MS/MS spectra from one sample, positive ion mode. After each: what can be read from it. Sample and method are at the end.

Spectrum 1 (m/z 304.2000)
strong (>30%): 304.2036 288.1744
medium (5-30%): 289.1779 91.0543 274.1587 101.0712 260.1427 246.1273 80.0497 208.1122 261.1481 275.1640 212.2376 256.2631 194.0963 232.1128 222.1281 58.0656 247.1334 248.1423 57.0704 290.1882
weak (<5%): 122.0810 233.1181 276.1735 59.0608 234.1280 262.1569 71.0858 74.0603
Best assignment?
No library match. Formula: undetermined. Low-mass fragments fit 101.0712 C4H9N2O+, 91.0543 C7H7+, 80.0497 C5H6N+, 74.0603 C3H8NO+, 71.0858 C5H11+, 59.0608 C2H7N2+, 58.0656 C3H8N+, 57.0704 C4H9+. Possible markers: 91.0543 (benzyl or tropylium). Elutes at 332 s.

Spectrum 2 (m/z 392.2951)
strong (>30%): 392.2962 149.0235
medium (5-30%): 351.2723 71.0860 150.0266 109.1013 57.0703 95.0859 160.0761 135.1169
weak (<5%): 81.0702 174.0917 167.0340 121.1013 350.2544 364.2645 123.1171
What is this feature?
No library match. Formula: undetermined. Low-mass fragments fit 135.1169 C10H15+, 109.1013 C8H13+, 95.0859 C7H11+, 81.0702 C6H9+, 71.0860 C5H11+, 57.0703 C4H9+. Elutes at 332 s.

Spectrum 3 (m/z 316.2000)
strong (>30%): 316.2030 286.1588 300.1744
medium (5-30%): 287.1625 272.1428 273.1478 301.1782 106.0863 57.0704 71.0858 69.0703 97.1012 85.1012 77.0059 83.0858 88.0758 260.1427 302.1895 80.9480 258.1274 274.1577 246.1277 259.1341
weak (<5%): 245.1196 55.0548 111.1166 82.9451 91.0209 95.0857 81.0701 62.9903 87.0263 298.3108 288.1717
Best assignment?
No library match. Formula: undetermined. Low-mass fragments fit 111.1166 C8H15+, 106.0863 C4H12NO2+, 97.1012 C7H13+, 95.0857 C7H11+, 88.0758 C4H10NO+, 85.1012 C6H13+, 83.0858 C6H11+, 81.0701 C6H9+, 71.0858 C5H11+, 69.0703 C5H9+, 57.0704 C4H9+, 55.0548 C4H7+. Elutes at 336 s.

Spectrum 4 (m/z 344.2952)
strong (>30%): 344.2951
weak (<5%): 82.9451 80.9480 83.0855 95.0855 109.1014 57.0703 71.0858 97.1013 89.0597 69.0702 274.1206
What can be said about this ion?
Ion formula probably C23H38NO+. Another ion of the same compound would help confirm this. Elutes at 336 s.

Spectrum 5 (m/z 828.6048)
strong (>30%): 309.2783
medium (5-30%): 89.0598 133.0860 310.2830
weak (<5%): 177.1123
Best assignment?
[M+NH4]+ of C42H82O14; a weak lead is CCCCCCCCC=CCCCCCCCC(=O)OCCOCCOCCOCCOCCOCCOCCOCCOCCOCCOCCOCCO or something close to it. (p = 0.69). Elutes at 337 s.
Annotated peaks: 89.0598 = C4H9O2+ | 133.0860 = C6H13O3+ | 177.1123 = C8H17O4+ | 309.2783 = C20H37O2+
Ranked candidates for C42H82O14 [M+NH4]+: CCCCCCCCC=CCCCCCCCC(=O)OCCOCCOCCOCCOCCOCCOCCOCCOCCOCCOCCOCCO: 69% | not listed: 31%

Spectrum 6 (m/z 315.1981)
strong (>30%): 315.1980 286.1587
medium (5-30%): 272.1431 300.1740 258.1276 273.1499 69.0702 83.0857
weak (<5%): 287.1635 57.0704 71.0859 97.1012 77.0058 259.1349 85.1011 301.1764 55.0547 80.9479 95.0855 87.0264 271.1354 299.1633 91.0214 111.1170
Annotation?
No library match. Candidate ion formulas, none certain: C17H31O3S+ 0.08. Low-mass fragments fit 97.1012 C7H13+, 95.0855 C7H11+, 85.1011 C6H13+, 83.0857 C6H11+, 71.0859 C5H11+, 69.0702 C5H9+, 57.0704 C4H9+, 55.0547 C4H7+. Elutes at 339 s.

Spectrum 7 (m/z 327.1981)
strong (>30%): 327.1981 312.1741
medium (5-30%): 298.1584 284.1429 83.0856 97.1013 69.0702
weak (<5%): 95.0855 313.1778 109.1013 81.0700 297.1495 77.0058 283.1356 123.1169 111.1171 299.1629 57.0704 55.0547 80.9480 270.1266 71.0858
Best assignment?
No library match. Candidate ion formulas, none certain: C18H31O3S+ 0.15. Low-mass fragments fit 123.1169 C9H15+, 111.1171 C8H15+, 109.1013 C8H13+, 97.1013 C7H13+, 95.0855 C7H11+, 83.0856 C6H11+, 81.0700 C6H9+, 69.0702 C5H9+. Elutes at 339 s.

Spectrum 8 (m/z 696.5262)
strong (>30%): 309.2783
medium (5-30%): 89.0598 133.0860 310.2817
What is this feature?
[M+NH4]+ of C36H70O11; a weak lead is CCCCCCCCC=CCCCCCCCC(=O)OCCOCCOCCOCCOCCOCCOCCOCCOCCO or something close to it. Class: Fatty Acyls. (p = 0.65). Elutes at 339 s.
Annotated peaks: 89.0598 = C4H9O2+ | 133.0860 = C6H13O3+ | 309.2783 = C20H37O2+
Ranked candidates for C36H70O11 [M+NH4]+: CCCCCCCCC=CCCCCCCCC(=O)OCCOCCOCCOCCOCCOCCOCCOCCOCCO: 65% | not listed: 35%

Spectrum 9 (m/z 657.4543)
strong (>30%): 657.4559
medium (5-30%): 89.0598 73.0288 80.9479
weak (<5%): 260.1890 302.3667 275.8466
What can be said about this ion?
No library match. Formula: undetermined. Low-mass fragments fit 89.0598 C4H9O2+, 73.0288 C3H5O2+. Possible markers: 89.0598 (polyethylene glycol unit). Elutes at 340 s.

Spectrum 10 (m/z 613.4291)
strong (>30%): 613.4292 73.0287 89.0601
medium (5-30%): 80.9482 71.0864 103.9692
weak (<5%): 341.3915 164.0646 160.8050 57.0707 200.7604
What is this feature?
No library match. Formula: undetermined. Low-mass fragments fit 89.0601 C4H9O2+, 73.0287 C3H5O2+, 71.0864 C5H11+, 57.0707 C4H9+. Possible markers: 89.0601 (polyethylene glycol unit). Elutes at 342 s.

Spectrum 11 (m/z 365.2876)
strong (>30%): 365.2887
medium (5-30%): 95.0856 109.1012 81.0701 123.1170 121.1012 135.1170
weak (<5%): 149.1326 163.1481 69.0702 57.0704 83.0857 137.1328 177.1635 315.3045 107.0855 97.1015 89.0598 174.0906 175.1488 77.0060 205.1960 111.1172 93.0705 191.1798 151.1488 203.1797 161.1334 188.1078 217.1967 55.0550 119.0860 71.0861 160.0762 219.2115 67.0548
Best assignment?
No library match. Formula: undetermined. Low-mass fragments fit 163.1481 C12H19+, 161.1334 C12H17+, 151.1488 C11H19+, 149.1326 C11H17+, 137.1328 C10H17+, 135.1170 C10H15+, 123.1170 C9H15+, 121.1012 C9H13+, 119.0860 C9H11+, 111.1172 C8H15+, 109.1012 C8H13+, 107.0855 C8H11+, 97.1015 C7H13+, 95.0856 C7H11+, 93.0705 C7H9+, 89.0598 C4H9O2+, 83.0857 C6H11+, 81.0701 C6H9+, 71.0861 C5H11+, 69.0702 C5H9+, 67.0548 C5H7+, 57.0704 C4H9+, 55.0550 C4H7+. Possible markers: 89.0598 (polyethylene glycol unit). Elutes at 344 s.

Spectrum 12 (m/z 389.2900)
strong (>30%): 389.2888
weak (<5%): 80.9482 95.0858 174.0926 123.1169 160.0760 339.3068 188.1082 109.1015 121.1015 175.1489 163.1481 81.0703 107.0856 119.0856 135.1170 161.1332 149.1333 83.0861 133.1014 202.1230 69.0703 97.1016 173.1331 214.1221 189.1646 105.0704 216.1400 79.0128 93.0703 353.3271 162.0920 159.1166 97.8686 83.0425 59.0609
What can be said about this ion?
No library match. Formula: undetermined. Low-mass fragments fit 173.1331 C13H17+, 163.1481 C12H19+, 161.1332 C12H17+, 159.1166 C12H15+, 149.1333 C11H17+, 135.1170 C10H15+, 133.1014 C10H13+, 123.1169 C9H15+, 121.1015 C9H13+, 119.0856 C9H11+, 109.1015 C8H13+, 107.0856 C8H11+, 105.0704 C8H9+, 97.1016 C7H13+, 95.0858 C7H11+, 93.0703 C7H9+, 83.0861 C6H11+, 81.0703 C6H9+, 69.0703 C5H9+, 59.0609 C2H7N2+. Elutes at 345 s.

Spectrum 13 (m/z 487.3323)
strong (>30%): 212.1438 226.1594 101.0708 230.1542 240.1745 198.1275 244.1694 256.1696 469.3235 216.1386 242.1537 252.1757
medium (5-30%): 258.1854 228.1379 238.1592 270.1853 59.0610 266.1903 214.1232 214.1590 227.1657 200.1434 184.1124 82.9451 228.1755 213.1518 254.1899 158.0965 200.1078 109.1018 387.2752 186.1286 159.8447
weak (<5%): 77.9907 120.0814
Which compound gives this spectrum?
Ion formula probably C32H43N2O2+. Class: Quinolines and derivatives. (p = 0.84). Elutes at 345 s.
Annotated peaks: 59.0610 = C2H7N2+ | 101.0708 = C4H9N2O+ | 109.1018 = C8H13+ | 120.0814 = C8H10N+ | 158.0965 = C11H12N+ | 184.1124 = C13H14N+ | 186.1286 = C13H16N+ | 198.1275 = C14H16N+ | 200.1078 = C13H14NO+ | 200.1434 = C14H18N+ | 212.1438 = C15H18N+ | 214.1232 = C14H16NO+ | 214.1590 = C15H20N+ | 216.1386 = C14H18NO+ | 226.1594 = C16H20N+ | 228.1379 = C15H18NO+ | 228.1755 = C16H22N+ | 230.1542 = C15H20NO+ | 238.1592 = C17H20N+ | 240.1745 = C17H22N+ | 242.1537 = C16H20NO+ | 244.1694 = C16H22NO+ | 252.1757 = C18H22N+ | 254.1899 = C18H24N+ | 256.1696 = C17H22NO+ | 258.1854 = C17H24NO+ | 266.1903 = C19H24N+ | 270.1853 = C18H24NO+ | 469.3235 = C32H41N2O+ (loss of H2O)

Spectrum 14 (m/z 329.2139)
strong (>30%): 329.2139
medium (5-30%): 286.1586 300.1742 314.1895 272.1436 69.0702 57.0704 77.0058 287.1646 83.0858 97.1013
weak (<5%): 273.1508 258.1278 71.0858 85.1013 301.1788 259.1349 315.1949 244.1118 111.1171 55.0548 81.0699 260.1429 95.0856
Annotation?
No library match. Candidate ion formulas, none certain: C18H33O3S+ 0.72. Under C18H33O3S+: fragments: 273.1508 C14H25O3S+, 111.1171 C8H15+, 97.1013 C7H13+, 95.0856 C7H11+, 85.1013 C6H13+, 83.0858 C6H11+, 81.0699 C6H9+, 77.0058 C2H5OS+, 71.0858 C5H11+, 69.0702 C5H9+, 57.0704 C4H9+, 55.0548 C4H7+. Mass differences fit C4H8 to 273.1508. Elutes at 348 s.

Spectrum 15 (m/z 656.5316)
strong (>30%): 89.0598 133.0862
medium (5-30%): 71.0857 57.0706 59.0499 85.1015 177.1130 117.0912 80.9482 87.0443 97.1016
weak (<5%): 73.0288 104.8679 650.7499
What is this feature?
[M+NH4]+ of C34H70O10; a weak lead is CCCCCCCCCCCCCCCCOCCOCCOCCOCCOCCOCCOCCOCCOCCO or something close to it. Class: Organooxygen compounds. (p = 0.70). Elutes at 350 s.
Annotated peaks: 57.0706 = C4H9+ | 59.0499 = C3H7O+ | 71.0857 = C5H11+ | 73.0288 = C3H5O2+ | 85.1015 = C6H13+ | 87.0443 = C4H7O2+ | 97.1016 = C7H13+ | 117.0912 = C6H13O2+
Ranked candidates for C34H70O10 [M+NH4]+: CCCCCCCCCCCCCCCCOCCOCCOCCOCCOCCOCCOCCOCCOCCO: 70% | not listed: 30%

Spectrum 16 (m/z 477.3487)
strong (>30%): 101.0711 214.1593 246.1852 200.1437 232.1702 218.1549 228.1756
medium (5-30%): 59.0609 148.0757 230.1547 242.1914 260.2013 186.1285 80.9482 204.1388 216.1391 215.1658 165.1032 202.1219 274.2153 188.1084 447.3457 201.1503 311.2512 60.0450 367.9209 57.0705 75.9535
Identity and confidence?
Ion formula probably C31H45N2O2+. (p = 0.56). Elutes at 351 s.
Annotated peaks: 57.0705 = C4H9+ | 59.0609 = C2H7N2+ | 60.0450 = C2H6NO+ | 101.0711 = C4H9N2O+ | 148.0757 = C9H10NO+ | 165.1032 = C9H13N2O+ | 186.1285 = C13H16N+ | 200.1437 = C14H18N+ | 202.1219 = C13H16NO+ | 204.1388 = C13H18NO+ | 214.1593 = C15H20N+ | 215.1658 = C15H21N+• | 216.1391 = C14H18NO+ | 218.1549 = C14H20NO+ | 228.1756 = C16H22N+ | 230.1547 = C15H20NO+ | 232.1702 = C15H22NO+ | 242.1914 = C17H24N+ | 246.1852 = C16H24NO+ | 260.2013 = C17H26NO+ | 274.2153 = C18H28NO+

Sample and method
Source given for the study: environmental samples
Instrument: Q Exactive
Preparation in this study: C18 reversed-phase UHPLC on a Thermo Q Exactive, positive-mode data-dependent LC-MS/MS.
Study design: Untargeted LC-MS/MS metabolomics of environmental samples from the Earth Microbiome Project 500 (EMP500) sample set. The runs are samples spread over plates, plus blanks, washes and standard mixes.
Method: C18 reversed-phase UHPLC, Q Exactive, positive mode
Data set: EMP 500 Metabolomics
Keywords: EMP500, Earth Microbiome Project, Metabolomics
